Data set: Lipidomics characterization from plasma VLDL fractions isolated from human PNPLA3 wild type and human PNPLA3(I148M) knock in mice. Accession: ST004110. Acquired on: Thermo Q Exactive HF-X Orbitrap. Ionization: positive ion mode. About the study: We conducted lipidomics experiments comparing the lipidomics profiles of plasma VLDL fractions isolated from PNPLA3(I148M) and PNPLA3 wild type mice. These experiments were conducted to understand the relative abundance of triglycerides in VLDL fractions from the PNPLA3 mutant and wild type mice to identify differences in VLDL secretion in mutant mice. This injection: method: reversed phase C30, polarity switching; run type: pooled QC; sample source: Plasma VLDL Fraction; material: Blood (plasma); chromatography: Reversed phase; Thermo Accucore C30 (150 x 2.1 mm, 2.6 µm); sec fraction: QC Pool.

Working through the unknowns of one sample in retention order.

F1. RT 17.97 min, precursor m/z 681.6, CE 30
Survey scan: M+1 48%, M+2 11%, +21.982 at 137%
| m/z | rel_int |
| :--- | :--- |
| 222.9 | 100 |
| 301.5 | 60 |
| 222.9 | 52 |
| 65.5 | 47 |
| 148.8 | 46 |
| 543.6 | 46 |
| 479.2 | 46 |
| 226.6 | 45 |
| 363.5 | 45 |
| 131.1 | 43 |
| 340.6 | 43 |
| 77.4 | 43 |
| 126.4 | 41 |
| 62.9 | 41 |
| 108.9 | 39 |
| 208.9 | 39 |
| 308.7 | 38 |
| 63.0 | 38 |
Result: Ion formula C42H85N2O4+; adduct and structure open. This scan alone may not settle the call.

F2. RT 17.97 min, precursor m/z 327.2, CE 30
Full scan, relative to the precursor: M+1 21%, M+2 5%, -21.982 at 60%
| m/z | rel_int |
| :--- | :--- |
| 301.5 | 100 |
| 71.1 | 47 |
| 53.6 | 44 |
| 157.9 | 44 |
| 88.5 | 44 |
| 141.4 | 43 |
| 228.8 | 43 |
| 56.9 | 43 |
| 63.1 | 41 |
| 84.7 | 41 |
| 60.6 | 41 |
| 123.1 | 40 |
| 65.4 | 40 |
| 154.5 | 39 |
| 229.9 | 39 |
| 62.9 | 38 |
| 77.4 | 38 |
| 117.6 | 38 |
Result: Ion formula C17H36NaO4+; adduct and structure open. This ion alone may not settle the call.

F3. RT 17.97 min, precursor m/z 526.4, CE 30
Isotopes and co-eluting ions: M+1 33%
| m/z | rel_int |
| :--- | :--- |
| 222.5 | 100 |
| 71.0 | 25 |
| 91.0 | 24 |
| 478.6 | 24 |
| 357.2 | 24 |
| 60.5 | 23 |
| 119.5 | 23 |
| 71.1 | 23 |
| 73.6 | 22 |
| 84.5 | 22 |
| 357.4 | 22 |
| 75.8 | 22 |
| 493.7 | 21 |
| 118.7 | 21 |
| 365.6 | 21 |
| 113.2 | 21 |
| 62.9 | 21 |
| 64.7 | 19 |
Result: Ion formula C27H60NO8+; adduct and structure open. This scan alone may not settle the call.

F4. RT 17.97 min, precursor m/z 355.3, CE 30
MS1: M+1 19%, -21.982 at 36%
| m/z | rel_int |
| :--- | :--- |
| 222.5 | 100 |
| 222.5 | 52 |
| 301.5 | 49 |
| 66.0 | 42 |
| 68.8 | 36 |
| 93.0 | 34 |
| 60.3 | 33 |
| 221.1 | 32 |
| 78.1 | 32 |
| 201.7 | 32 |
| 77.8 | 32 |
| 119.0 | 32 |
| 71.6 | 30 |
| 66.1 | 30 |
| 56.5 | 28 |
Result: Ion formula C19H40NaO4+; adduct and structure open. This ion alone may not settle the call.

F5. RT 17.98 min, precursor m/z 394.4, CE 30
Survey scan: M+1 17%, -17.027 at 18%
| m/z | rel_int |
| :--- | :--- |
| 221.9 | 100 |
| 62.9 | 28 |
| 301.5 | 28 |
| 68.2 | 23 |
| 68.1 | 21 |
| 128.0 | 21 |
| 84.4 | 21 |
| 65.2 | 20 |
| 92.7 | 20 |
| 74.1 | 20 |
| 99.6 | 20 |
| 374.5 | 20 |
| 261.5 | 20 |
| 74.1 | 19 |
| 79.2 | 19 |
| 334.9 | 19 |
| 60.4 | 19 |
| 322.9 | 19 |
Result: Ion formula C21H48NO5+; adduct and structure open. This scan alone may not settle the call.

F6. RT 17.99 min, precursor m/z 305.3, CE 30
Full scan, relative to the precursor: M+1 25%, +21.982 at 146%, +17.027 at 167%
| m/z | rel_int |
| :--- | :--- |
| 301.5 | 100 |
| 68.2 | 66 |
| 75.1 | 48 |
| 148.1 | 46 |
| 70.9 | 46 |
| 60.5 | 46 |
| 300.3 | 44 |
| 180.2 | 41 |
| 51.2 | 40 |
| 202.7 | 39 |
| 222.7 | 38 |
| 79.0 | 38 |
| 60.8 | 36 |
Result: Tentative composition C17H37O4+. This ion alone may not settle the call.

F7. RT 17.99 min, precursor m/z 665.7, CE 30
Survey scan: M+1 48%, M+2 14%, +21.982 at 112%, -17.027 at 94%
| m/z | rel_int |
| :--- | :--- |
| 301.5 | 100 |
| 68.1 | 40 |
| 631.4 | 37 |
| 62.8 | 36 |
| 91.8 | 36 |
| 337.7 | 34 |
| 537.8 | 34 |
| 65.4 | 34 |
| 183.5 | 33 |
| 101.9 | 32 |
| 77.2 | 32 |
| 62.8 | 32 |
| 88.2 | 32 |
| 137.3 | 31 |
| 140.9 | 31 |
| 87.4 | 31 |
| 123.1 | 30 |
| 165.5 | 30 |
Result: Tentative composition C42H85N2O3+. This scan alone may not settle the call.

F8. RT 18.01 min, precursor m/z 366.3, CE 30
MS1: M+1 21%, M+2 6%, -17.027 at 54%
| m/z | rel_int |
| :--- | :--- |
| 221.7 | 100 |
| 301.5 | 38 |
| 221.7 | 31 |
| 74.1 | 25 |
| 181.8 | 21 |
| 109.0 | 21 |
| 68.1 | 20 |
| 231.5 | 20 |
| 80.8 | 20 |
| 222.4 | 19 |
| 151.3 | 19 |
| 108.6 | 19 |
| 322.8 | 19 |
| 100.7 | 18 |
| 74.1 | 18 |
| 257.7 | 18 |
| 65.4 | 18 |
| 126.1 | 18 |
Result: Tentative composition C19H44NO5+. The call may need more than this one scan.

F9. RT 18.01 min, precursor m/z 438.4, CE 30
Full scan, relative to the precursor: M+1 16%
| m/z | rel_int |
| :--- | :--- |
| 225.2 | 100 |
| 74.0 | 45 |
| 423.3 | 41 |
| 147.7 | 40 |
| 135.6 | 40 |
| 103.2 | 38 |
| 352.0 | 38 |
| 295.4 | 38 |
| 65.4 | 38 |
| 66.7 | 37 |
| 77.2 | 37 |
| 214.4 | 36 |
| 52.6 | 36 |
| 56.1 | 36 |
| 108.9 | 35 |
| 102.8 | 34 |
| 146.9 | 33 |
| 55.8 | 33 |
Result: Ion formula C23H52NO6+; adduct and structure open. This scan alone may not settle the call.

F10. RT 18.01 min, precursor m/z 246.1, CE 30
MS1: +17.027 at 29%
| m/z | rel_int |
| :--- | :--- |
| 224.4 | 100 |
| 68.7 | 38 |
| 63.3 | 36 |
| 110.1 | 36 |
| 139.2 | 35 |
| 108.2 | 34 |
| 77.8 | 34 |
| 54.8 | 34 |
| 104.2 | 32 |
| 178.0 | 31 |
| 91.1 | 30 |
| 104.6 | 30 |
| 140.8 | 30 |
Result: Probably not a sample metabolite as such: calcium adduct ion, CaC9H20NO4+. This scan alone may not settle the call.

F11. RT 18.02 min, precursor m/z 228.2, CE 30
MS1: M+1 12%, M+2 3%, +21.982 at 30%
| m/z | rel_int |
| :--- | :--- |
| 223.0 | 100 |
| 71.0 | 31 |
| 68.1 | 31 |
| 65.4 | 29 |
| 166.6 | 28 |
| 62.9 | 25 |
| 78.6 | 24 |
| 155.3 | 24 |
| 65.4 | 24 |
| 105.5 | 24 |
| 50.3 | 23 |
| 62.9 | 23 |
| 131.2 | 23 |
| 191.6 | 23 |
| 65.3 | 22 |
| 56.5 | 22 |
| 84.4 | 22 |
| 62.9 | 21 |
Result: Ion formula C13H26NO2+; adduct and structure open. This scan alone may not settle the call.

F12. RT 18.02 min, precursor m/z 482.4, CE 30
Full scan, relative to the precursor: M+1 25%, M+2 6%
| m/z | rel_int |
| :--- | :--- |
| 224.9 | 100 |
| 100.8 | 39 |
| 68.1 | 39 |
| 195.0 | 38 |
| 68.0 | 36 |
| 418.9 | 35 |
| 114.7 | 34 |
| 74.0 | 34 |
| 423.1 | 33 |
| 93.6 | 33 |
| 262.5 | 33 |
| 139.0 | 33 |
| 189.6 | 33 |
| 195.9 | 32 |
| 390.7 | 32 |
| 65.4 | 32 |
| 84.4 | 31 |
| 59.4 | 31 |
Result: Ion formula C25H56NO7+; adduct and structure open. This scan alone may not settle the call.

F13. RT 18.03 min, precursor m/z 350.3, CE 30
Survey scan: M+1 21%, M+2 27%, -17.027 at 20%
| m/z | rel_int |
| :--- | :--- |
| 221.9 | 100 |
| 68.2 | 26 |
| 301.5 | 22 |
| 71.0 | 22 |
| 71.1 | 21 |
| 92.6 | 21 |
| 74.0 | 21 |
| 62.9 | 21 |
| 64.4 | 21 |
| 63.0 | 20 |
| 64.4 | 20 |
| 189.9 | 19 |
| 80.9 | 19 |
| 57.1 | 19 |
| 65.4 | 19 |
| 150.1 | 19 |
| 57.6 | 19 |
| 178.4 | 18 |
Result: Ion formula C19H44NO4+; adduct and structure open. This scan alone may not settle the call.

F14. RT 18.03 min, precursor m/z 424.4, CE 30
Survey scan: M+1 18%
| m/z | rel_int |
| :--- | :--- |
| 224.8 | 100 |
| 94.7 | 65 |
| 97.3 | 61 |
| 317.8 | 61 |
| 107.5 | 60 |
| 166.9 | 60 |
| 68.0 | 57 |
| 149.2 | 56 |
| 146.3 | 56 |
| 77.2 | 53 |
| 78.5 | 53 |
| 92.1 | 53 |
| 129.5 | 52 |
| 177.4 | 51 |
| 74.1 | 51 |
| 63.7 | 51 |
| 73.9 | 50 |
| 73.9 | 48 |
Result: Ion formula C22H50NO6+; adduct and structure open. This scan alone may not settle the call.

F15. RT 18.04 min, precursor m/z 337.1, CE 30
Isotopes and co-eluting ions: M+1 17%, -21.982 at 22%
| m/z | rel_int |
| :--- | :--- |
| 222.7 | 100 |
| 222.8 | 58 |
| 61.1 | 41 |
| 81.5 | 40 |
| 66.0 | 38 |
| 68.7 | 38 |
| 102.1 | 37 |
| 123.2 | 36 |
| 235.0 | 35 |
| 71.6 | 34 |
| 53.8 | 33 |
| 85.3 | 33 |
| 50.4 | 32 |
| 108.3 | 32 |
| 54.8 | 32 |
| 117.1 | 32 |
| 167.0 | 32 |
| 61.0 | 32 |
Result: Ion formula C18H18NaO5+; adduct and structure open. This ion alone may not settle the call.
